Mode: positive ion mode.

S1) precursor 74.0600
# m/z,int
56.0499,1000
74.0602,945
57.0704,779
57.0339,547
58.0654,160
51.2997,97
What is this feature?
C3H8NO+; most likely C3H7NO as [M+H]+. No structure assigned. Confidence 0.89. The spectrum may be mixed. tR 870 s. Collision energy 53.
Chance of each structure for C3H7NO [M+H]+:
0.51 Aminoacetone, CC(=O)CN
0.49 other
Assigned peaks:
56.0499 C3H6N+
57.0339 C3H5O+
74.0602 C3H8NO+ precursor

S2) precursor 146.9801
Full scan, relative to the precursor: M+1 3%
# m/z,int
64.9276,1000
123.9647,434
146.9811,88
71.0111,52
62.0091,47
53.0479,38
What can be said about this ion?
Reads as inorganic or metal-containing ion. Confidence 0.65. tR 873 s. Collision energy 53.

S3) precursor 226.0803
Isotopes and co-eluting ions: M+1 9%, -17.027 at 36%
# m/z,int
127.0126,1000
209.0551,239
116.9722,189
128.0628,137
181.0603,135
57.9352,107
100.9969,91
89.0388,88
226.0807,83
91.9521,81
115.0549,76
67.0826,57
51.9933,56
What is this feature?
Ion formula C12H15ClNO+; adduct and structure open. The selected precursor is its M+2 isotope peak. tR 873 s. Collision energy 53.

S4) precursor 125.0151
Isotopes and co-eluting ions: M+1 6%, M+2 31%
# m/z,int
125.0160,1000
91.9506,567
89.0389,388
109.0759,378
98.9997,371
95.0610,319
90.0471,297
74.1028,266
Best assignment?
Ion formula C7H6Cl+; adduct and structure open. Possibly formed in the source. tR 873 s. Collision energy 53.

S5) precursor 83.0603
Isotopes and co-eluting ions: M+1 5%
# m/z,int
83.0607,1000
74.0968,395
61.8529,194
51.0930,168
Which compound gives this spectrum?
Ion formula C4H7N2+; adduct and structure open. A better scan would help confirm this. tR 876 s. Collision energy 53.

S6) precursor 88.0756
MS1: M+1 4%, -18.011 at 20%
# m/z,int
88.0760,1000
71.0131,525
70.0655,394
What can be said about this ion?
C4H10NO+; most likely C4H9NO as [M+H]+. No structure assigned. tR 876 s. Collision energy 53.

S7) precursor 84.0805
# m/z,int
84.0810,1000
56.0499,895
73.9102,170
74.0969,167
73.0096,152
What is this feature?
C5H10N+; most likely C5H9N as [M+H]+. No structure assigned. Confidence 0.77. The spectrum may be mixed. tR 876 s. Collision energy 53.
Chance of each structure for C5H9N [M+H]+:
0.17 Pentanenitrile, CCCCC#N
0.05 2-Methylbutyronitrile, CCC(C)C#N
0.78 other
Assigned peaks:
56.0499 C3H6N+
84.0810 C5H10N+ precursor

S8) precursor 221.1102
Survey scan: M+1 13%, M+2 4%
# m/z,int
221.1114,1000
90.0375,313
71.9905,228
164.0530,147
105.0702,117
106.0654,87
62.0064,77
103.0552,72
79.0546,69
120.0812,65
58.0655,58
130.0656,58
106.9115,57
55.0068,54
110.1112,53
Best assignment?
[M+H]+ of C12H16N2S; best candidate, uncertain: Xylazine, Cc1cccc(C)c1NC1=NCCCS1. Class: Benzene and substituted derivatives. Confidence 0.63. tR 876 s. Collision energy 53.
Chance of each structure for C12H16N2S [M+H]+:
0.63 Xylazine, Cc1cccc(C)c1NC1=NCCCS1
0.37 other
Assigned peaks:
58.0655 C3H8N+
62.0064 CH4NS+
71.9905 C2H2NS+
79.0546 C6H7+
90.0375 C3H8NS+
103.0552 C8H7+
105.0702 C8H9+
106.0654 C7H8N+
120.0812 C8H10N+
130.0656 C9H8N+
164.0530 C9H10NS+
221.1114 C12H17N2S+ precursor

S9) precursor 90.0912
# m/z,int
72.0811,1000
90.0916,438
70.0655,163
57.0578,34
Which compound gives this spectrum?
[M+H]+ of C4H11NO; best candidate, uncertain: Dimethylethanolamine, CN(C)CCO. Class: Organonitrogen compounds. Confidence 0.58. The spectrum may be mixed. tR 876 s. Collision energy 53.
Chance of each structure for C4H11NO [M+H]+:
0.58 Dimethylethanolamine, CN(C)CCO
0.42 other
Assigned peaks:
72.0811 C4H10N+
90.0916 C4H12NO+ precursor

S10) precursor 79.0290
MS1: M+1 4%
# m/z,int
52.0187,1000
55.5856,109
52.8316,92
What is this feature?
C4H3N2+; most likely C4H2N2 as [M+H]+. No structure assigned. A better scan would help confirm this. Confidence 0.80. tR 877 s. Collision energy 53.
Chance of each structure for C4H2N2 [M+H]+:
0.30 fumaronitrile, N#CC=CC#N
0.04 2-methylidenepropanedinitrile, C=C(C#N)C#N
0.66 other
Assigned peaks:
52.0187 C3H2N+

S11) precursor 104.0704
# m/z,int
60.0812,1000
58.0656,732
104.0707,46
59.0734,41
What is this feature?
C4H10NO2+; most likely C4H9NO2 as [M+H]+. No structure assigned. Confidence 0.74. The spectrum may be mixed. tR 877 s. Collision energy 53.
Assigned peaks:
58.0656 C3H8N+
60.0812 C3H10N+
104.0707 C4H10NO2+ precursor

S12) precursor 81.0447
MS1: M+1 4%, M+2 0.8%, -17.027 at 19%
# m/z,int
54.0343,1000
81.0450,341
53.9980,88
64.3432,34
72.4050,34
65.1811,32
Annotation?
C4H5N2+; most likely C4H4N2 as [M+H]+. No structure assigned. Confidence 0.88. tR 879 s. Collision energy 53.
Chance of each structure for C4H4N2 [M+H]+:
0.29 Pyrimidine, c1cncnc1
0.07 Pyridazine, c1ccnnc1
0.07 Pyrazine, c1cnccn1
0.57 other
Assigned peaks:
54.0343 C3H4N+
81.0450 C4H5N2+ precursor

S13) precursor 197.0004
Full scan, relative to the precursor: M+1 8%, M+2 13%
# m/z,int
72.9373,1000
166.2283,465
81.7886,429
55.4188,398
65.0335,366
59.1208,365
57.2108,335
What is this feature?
Reads as inorganic or metal-containing ion. A better scan would help confirm this. Confidence 0.78. tR 880 s. Collision energy 53.

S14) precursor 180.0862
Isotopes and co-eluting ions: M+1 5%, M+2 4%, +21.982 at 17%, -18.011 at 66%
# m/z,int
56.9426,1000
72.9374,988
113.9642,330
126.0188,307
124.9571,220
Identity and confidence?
Best ion formula, uncertain: C6H14NO5+. Some main peaks are unassigned, so the spectrum may be mixed. tR 880 s. Collision energy 53.

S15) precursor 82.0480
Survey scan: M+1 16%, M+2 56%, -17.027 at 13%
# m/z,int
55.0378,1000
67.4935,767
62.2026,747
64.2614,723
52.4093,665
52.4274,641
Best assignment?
Ion formula C4H5N2+; adduct and structure open. The selected precursor is its M+1 isotope peak. tR 880 s. Collision energy 53.

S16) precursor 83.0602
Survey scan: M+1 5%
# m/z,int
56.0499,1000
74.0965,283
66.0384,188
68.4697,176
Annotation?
C4H7N2+; most likely C4H6N2 as [M+H]+. No structure assigned. Confidence 0.77. tR 882 s. Collision energy 53.
Chance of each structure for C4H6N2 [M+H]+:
0.33 Fomepizole, Cc1cn[nH]c1
0.08 4-methylimidazole, Cc1cnc[nH]1
0.06 1-Methylimidazole, Cn1ccnc1
0.53 other
Assigned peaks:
56.0499 C3H6N+

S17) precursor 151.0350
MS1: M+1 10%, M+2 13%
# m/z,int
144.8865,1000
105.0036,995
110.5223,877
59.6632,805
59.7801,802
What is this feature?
Probably not a sample metabolite as such: magnesium adduct ion, MgC5H7N2O2+. A better scan would help confirm this. Confidence 0.79. tR 883 s. Collision energy 53.

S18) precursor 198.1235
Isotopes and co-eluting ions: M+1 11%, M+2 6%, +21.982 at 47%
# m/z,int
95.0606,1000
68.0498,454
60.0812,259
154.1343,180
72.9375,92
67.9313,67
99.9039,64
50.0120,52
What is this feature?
[M+H]+ of C9H15N3O2; best candidate, uncertain: Hercynine, C[N+](C)(C)C(Cc1cnc[nH]1)C(=O)[O-]. Class: Carboxylic acids and derivatives. Confidence 0.69. tR 883 s. Collision energy 53.
Chance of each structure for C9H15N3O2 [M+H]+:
0.69 Hercynine, C[N+](C)(C)C(Cc1cnc[nH]1)C(=O)[O-]
0.31 other
Assigned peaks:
60.0812 C3H10N+
68.0498 C4H6N+
95.0606 C5H7N2+
154.1343 C8H16N3+

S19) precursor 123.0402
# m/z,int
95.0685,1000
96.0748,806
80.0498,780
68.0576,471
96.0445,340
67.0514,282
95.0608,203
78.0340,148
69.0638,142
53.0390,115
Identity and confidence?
No annotation. The spectrum may be mixed. tR 883 s. Collision energy 53.

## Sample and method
Organism or sample type: Rattus norvegicus
Acquired on: Thermo Q Exactive Orbitrap
Time: 3 weeks treatment
Health: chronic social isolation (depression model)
Treatment: vehicle (saline)
Material: serum
Run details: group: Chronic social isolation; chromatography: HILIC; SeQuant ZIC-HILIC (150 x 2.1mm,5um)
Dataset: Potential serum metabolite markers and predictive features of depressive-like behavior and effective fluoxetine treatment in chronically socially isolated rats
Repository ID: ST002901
